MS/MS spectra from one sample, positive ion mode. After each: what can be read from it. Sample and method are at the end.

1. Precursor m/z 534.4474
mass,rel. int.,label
88.076,0.089,C4H10NO+
88.112,1.000,C5H14N+
363.169,0.059,
401.228,0.030,
419.242,0.024,
424.437,0.025,
429.368,0.043,
433.325,0.052,
447.348,0.063,C28H47O4+
475.294,0.067,
478.216,0.026,
478.388,0.758,C29H52NO4+
478.446,0.065,
516.466,0.023,
517.404,0.047,
534.453,0.509,C33H60NO4+ precursor
Tentative composition C33H60NO4+. This scan alone may not settle the call. Estimated probability 0.70. tR 5.5 min.

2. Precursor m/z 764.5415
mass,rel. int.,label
184.072,0.024,
313.275,0.038,
413.266,0.062,
557.504,0.035,
575.504,0.998,C37H67O4+
579.536,0.098,C37H71O4+
616.194,0.030,
617.183,0.031,
711.541,0.036,
740.546,1.000,
747.514,0.165,C40H76O10P+
764.542,0.264,C40H79NO10P+ precursor
Tentative composition C40H79NO10P+. Class: Glycerophospholipids. Estimated probability 0.85. tR 5.5 min.

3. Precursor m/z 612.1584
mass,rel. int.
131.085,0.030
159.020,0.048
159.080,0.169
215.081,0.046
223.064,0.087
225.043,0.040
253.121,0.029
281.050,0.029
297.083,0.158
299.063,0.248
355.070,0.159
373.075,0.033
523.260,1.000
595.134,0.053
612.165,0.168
Reads as siloxane background ion. This scan alone may not settle the call. Estimated probability 0.92. tR 5.3 min.

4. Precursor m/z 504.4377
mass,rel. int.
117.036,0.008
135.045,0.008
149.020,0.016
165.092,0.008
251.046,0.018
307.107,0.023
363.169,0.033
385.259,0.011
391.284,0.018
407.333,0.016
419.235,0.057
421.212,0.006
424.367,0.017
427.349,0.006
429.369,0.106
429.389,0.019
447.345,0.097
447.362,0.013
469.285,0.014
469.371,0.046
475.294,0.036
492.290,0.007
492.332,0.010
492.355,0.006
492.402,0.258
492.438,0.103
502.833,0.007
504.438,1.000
Tentative composition C30H59NNaO3+. This scan alone may not settle the call. tR 5.6 min.

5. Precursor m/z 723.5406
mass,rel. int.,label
540.474,0.155,
664.467,0.228,C36H68NNaO6P+
721.227,0.006,
723.540,1.000,C39H77N2NaO6P+ precursor
A weak lead: SM 34:2;O2, C39H77N2O6P, [M+Na]+. Estimated probability 0.56. tR 5.3 min.

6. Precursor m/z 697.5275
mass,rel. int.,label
146.981,0.011,C2H5NaO4P+
417.160,0.010,
436.344,0.010,
514.459,0.168,
582.554,0.005,
624.323,0.005,
637.543,0.007,
638.450,0.240,C34H66NNaO6P+
653.425,0.007,
653.509,0.255,
656.167,0.005,
697.525,1.000,C37H75N2NaO6P+ precursor
Ion C37H75N2NaO6P+, likely [M+Na]+ of C37H75N2O6P; structure open. Class: Sphingolipids. This scan alone may not settle the call. Estimated probability 0.83. tR 5.2 min.

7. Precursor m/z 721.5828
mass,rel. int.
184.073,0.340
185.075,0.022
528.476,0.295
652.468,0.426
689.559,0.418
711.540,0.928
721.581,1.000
Tentative composition C39H82N2O7P+. This scan alone may not settle the call. tR 5.6 min.

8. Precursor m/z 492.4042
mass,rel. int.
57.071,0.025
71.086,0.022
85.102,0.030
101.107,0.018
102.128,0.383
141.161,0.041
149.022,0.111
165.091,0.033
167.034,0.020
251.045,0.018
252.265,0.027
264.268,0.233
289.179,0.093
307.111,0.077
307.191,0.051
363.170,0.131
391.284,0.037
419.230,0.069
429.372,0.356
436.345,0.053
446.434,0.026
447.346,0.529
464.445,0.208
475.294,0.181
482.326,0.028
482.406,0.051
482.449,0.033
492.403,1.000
Mass differences fit C2H7N to 447.346. Ranked ion formulas (unconfirmed): C30H54NO4+ (score 0.53, explains 57%). The first would be C30H53NO4 as [M+H]+. If C30H54NO4+: assigned ions: 447.346 C28H47O4+, 436.345 C26H46NO4+, 429.372 C29H49O2+, 391.284 C24H39O4+, 307.191 C18H27O4+, 264.268 C18H34N+, 165.091 C10H13O2+, 149.022 C8H5O3+, 102.128 C6H16N+, 85.102 C6H13+, 71.086 C5H11+. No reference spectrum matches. tR 5.6 min.

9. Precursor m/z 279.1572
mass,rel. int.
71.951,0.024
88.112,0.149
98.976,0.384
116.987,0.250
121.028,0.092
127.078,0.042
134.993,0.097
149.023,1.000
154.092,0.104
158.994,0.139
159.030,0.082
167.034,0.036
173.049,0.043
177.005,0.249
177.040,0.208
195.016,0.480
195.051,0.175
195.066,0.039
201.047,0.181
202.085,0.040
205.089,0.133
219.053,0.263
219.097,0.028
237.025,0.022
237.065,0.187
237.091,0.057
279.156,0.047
Composition C16H23O4+; not identified further. Possibly formed in the source. Much of the strong signal is not assigned to this ion. tR 5.5 min.

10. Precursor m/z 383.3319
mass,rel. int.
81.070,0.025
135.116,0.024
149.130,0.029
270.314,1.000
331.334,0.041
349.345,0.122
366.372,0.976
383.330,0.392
Tentative composition C27H43O+. The call may need more than this one scan. Much of the strong signal is not assigned to this ion. tR 5.5 min.

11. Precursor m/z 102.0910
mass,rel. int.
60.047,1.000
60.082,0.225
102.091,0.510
Tentative composition C5H12NO+. tR 5.4 min.

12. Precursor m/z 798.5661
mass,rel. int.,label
149.023,0.091,C8H5O3+
167.034,0.023,
184.073,0.204,C5H15NO4P+
261.147,0.015,
279.157,0.035,C16H23O4+
391.283,0.365,C24H39O4+
496.347,0.013,
514.460,0.141,C34H60NO2+
638.448,0.220,C36H65NO6P+
653.512,0.052,
697.524,0.623,
780.555,0.269,C44H79NO8P+
798.564,1.000,C44H81NO9P+ precursor
Tentative composition C44H81NO9P+. Class: Glycerophospholipids. Estimated probability 0.84. tR 5.2 min.

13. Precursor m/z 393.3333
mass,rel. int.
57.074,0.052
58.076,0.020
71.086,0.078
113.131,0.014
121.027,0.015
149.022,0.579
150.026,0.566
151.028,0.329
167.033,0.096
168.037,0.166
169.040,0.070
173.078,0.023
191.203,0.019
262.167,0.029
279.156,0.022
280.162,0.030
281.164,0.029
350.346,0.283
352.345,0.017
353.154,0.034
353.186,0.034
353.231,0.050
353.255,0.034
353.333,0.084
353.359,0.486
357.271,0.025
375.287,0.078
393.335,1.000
Tentative composition C25H45O3+. Possibly formed in the source. Much of the strong signal is not assigned to this ion. tR 5.2 min.

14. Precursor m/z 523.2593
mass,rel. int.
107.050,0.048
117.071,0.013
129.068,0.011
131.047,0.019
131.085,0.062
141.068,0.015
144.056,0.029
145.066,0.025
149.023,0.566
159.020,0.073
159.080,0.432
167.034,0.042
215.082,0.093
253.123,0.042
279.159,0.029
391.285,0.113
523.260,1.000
Tentative composition C31H40O5P+. tR 5.3 min.

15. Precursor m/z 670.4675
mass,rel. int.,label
119.085,0.263,C9H11+
385.293,0.023,
519.370,0.034,
533.361,0.025,
621.345,0.251,
653.441,1.000,C40H61O7+
666.376,0.063,
670.468,0.437,C40H64NO7+ precursor
Ion C40H64NO7+, likely [M+NH4]+ of C40H60O7; structure open. Estimated probability 0.76. tR 5.4 min.
Chance of each structure for C40H60O7 [M+NH4]+: CCCCCCCCCCCCCCCCCC(=O)OCC(O)C1OC(c2ccc(C)cc2)OC2COC(c3ccc(C)cc3)OC21 (0.30) | CCCCCCCCCCCCCCCCCC(=O)OCC(O)C1OC(c2ccc(C)c(C)c2)OC2COC(c3ccccc3)OC21 (in silico) (0.03) | CCCCCCCCCCCCCCCC(=O)OCC(O)C1OC(c2ccc(CC)cc2)OC2COC(c3ccc(CC)cc3)OC21 (in silico) (0.03) | none of these (0.64)

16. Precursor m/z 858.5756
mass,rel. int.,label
59.062,0.078,
149.022,0.040,
184.074,0.122,
279.157,0.033,
283.017,0.023,
391.283,0.209,
514.458,0.029,
638.452,0.054,
673.519,0.040,
697.524,0.134,
780.554,0.268,C46H74N3O7+
796.017,0.019,
796.489,0.026,
798.467,0.018,
798.563,0.915,
858.572,1.000,C50H76N5O7+ precursor
Tentative composition C50H76N5O7+. This ion alone may not settle the call. Estimated probability 0.69. tR 5.2 min.

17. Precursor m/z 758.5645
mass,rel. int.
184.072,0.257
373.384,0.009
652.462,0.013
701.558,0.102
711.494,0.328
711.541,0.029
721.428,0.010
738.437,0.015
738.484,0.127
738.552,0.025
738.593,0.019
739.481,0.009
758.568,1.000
Tentative composition C42H81NO8P+. This scan alone may not settle the call. tR 5.4 min.

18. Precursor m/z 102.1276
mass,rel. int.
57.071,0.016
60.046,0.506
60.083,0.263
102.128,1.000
Tentative composition C6H16N+. tR 5.2 min.

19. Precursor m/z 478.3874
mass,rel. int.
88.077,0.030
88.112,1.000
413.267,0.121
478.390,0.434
Tentative composition C29H52NO4+. This scan alone may not settle the call. Estimated probability 0.75. tR 5.5 min.

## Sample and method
Species: Mus musculus
Study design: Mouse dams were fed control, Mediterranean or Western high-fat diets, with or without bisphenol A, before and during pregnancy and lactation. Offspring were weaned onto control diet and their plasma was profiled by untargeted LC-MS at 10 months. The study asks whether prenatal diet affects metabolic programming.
Material: plasma
Treatment: maternal Mediterranean diet plus BPA
Time: 10 months
Title: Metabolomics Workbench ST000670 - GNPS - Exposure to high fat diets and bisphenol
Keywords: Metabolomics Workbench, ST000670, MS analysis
